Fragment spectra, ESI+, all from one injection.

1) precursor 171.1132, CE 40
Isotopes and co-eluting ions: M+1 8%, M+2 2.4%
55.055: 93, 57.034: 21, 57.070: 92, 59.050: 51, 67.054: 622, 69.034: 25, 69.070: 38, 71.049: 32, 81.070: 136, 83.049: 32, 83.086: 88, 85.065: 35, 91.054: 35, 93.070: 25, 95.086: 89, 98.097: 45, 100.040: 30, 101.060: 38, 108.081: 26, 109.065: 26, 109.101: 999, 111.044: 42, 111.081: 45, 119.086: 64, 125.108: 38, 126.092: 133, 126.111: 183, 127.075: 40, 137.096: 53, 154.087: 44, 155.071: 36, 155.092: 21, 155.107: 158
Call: The ion is C8H15N2O2+. Observed at 22.3 min.

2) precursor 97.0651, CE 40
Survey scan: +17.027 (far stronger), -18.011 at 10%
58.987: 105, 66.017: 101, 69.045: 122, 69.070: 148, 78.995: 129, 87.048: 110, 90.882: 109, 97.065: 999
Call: Best ion formula, uncertain: C6H9O+. Observed at 22.3 min.

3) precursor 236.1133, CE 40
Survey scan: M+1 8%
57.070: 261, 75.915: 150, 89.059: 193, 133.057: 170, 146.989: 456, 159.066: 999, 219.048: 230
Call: [M+NH4]+ of C9H14O6; a weak lead is triacetin, CC(=O)OCC(COC(C)=O)OC(C)=O or something close to it. (p = 0.64). Observed at 22.3 min.
Peak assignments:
- 159.066: C7H11O4+
- 89.059: C4H9O2+
- 57.070: C4H9+
Ranked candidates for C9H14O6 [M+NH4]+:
- triacetin, CC(=O)OCC(COC(C)=O)OC(C)=O (34%)
- 1,1-diacetyloxypropan-2-yl acetate, CC(=O)OC(C)C(OC(C)=O)OC(C)=O (11%)
- not listed (55%)

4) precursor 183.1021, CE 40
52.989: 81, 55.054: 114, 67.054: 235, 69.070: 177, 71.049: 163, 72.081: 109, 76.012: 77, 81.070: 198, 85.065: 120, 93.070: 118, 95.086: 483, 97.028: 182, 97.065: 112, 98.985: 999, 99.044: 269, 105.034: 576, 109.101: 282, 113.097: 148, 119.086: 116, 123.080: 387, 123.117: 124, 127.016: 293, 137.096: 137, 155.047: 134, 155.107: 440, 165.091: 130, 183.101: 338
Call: The ion is C10H15O3+. (p = 1.00) The spectrum may be mixed. Observed at 22.3 min.
Peak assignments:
- 183.101: precursor
- 165.091: C10H13O2+
- 155.107: C9H15O2+
- 137.096: C9H13O+
- 123.080: C8H11O+
- 119.086: C9H11+
- 113.097: C7H13O+
- 109.101: C8H13+
- 105.034: C7H5O+
- 99.044: C5H7O2+
- 97.065: C6H9O+
- 97.028: C5H5O2+
- 95.086: C7H11+
- 93.070: C7H9+
- 85.065: C5H9O+
- 81.070: C6H9+
- 71.049: C4H7O+
- 69.070: C5H9+
- 67.054: C5H7+
- 55.054: C4H7+

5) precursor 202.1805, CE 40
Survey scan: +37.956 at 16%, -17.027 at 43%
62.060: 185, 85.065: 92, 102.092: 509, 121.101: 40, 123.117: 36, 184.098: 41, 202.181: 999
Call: [M+H]+ of C11H23NO2; a weak lead is 4-Hydroxy-1-(2-hydroxyethyl)-2,2,6,6-tetramethylpiperidine, CC1(C)CC(O)CC(C)(C)N1CCO or something close to it. Class: Piperidines. (p = 0.52). Observed at 22.4 min.
Peak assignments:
- 202.181: precursor
- 123.117: C9H15+
- 121.101: C9H13+
- 102.092: C5H12NO+
- 85.065: C5H9O+
- 62.060: C2H8NO+
Ranked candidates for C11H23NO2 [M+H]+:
- 4-Hydroxy-1-(2-hydroxyethyl)-2,2,6,6-tetramethylpiperidine, CC1(C)CC(O)CC(C)(C)N1CCO (39%)
- 1-(2-hydroxyethyl)-2,2,5,6-tetramethylpiperidin-4-ol, CC1C(O)CC(C)(C)N(CCO)C1C (4%)
- 1-(2-hydroxyethyl)-2,2,5,5-tetramethylpiperidin-4-ol, CC1(C)CN(CCO)C(C)(C)CC1O (4%)
- not listed (53%)

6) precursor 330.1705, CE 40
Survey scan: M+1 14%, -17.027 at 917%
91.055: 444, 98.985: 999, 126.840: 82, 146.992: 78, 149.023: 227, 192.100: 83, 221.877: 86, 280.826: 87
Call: The ion is C19H24NO4+. This ion alone may not settle the call. Much of the strong signal is not assigned to this ion. Observed at 22.4 min.

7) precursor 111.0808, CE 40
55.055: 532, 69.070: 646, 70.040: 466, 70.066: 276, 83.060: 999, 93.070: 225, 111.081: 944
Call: Mass differences fit C2H2O to 69.070. Small ions: 93.070 C7H9+, 83.060 C4H7N2+, 70.066 C4H8N+, 70.040 C2H4N3+, 69.070 C5H9+, 55.055 C4H7+. Possible markers: 70.066 (proline immonium). The spectrum may be mixed. Observed at 22.4 min.

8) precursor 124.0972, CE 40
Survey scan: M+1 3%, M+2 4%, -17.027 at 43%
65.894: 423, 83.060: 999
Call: Best ion formula, uncertain: C4H14NO3+. This ion alone may not settle the call. Observed at 22.4 min.

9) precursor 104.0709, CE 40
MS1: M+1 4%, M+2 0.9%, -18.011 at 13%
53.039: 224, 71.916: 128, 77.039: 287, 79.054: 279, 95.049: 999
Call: Best ion formula, uncertain: C4H10NO2+. Much of the strong signal is not assigned to this ion. Observed at 22.4 min.

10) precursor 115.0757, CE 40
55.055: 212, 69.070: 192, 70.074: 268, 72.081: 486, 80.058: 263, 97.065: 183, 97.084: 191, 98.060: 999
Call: C6H11O2+; most likely C6H10O2 as [M+H]+. No structure assigned. The spectrum may be mixed. Observed at 22.4 min.

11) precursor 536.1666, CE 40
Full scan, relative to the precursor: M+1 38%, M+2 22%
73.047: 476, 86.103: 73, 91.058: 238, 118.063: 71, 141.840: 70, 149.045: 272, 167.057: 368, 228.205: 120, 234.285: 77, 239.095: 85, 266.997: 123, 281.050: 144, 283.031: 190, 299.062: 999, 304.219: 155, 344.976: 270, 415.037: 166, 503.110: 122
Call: Small ions: 167.057 C6H7N4O2+, 149.045 C5H9O5+. Observed at 22.5 min.

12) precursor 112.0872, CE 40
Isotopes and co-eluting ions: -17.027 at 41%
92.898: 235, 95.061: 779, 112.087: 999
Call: C5H10N3+; most likely C5H9N3 as [M+H]+. No structure assigned. A better scan would help confirm this. (p = 0.75). Observed at 22.5 min.
Peak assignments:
- 112.087: precursor
- 95.061: C5H7N2+
Ranked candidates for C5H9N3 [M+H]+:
- Betazole, NCCc1ccn[nH]1 (32%)
- not listed (68%)

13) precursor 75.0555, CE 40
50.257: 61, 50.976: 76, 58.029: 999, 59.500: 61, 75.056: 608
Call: C2H7N2O+; most likely C2H6N2O as [M+H]+. No structure assigned. A better scan would help confirm this. (p = 0.78). Observed at 22.5 min.
Peak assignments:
- 75.056: precursor
- 58.029: C2H4NO+
Ranked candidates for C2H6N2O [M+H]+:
- Acethydrazide, CC(=O)NN (30%)
- Glycinamide, NCC(N)=O (6%)
- not listed (64%)

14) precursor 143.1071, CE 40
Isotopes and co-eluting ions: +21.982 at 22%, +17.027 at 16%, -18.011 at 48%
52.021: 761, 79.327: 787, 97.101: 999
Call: The ion is C8H15O2+. A better scan would help confirm this. Observed at 22.5 min.

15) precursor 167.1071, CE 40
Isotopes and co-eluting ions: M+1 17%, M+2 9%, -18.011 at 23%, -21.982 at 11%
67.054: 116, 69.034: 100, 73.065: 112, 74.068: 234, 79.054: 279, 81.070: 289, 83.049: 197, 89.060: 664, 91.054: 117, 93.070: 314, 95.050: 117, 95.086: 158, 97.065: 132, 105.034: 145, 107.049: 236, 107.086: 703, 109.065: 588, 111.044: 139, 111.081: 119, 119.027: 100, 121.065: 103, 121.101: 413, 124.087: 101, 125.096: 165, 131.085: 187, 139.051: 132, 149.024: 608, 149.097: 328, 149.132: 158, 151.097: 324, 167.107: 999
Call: C10H15O2+; most likely C10H14O2 as [M+H]+. No structure assigned. A better scan would help confirm this. (p = 0.81). Observed at 22.5 min.
Peak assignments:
- 167.107: precursor
- 149.097: C10H13O+
- 131.085: C10H11+
- 125.096: C8H13O+
- 121.101: C9H13+
- 121.065: C8H9O+
- 111.081: C7H11O+
- 111.044: C6H7O2+
- 109.065: C7H9O+
- 107.086: C8H11+
- 107.049: C7H7O+
- 105.034: C7H5O+
- 97.065: C6H9O+
- 95.086: C7H11+
- 95.050: C6H7O+
- 93.070: C7H9+
- 91.054: C7H7+
- 83.049: C5H7O+
- 81.070: C6H9+
- 79.054: C6H7+
- 73.065: C4H9O+
- 69.034: C4H5O+
- 67.054: C5H7+

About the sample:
MS platform: Thermo Q Exactive HF-X Orbitrap
Method: positive ion data-dependent MS/MS
Run type: pooled QC
Sample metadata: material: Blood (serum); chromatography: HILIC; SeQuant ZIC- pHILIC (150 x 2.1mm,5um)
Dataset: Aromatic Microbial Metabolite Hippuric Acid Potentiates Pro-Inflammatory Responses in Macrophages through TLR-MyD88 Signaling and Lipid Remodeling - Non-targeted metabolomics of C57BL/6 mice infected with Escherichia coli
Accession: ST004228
